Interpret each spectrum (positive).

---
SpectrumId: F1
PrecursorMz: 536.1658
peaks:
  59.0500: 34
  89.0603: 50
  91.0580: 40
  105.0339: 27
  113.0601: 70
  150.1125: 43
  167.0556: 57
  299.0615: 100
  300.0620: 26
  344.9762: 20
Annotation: By mass alone: 113.0601 C6H9O2+, 89.0603 C4H9O2+, 59.0500 C3H7O+. Often a marker: 89.0603 (polyethylene glycol unit); isomers are possible. Formula: undetermined. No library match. It comes off at 1226 s.

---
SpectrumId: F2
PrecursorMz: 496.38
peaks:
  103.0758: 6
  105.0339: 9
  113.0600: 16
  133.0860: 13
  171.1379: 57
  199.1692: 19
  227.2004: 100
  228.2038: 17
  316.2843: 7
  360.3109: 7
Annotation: By mass alone: 113.0600 C6H9O2+, 103.0758 C5H11O2+. Formula: undetermined. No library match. It comes off at 1226 s.

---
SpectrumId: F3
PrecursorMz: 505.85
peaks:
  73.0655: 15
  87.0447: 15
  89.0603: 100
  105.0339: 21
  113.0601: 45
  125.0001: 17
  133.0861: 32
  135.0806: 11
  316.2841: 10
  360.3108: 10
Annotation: By mass alone: 113.0601 C6H9O2+, 89.0603 C4H9O2+, 87.0447 C4H7O2+, 73.0655 C4H9O+. Often a marker: 89.0603 (polyethylene glycol unit); isomers are possible. Formula: undetermined. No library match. It comes off at 1227 s.

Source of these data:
Species: Theonella swinhoei
Instrument: Q Exactive
Material: whole sponge
Strain: yellow chemotype
Title: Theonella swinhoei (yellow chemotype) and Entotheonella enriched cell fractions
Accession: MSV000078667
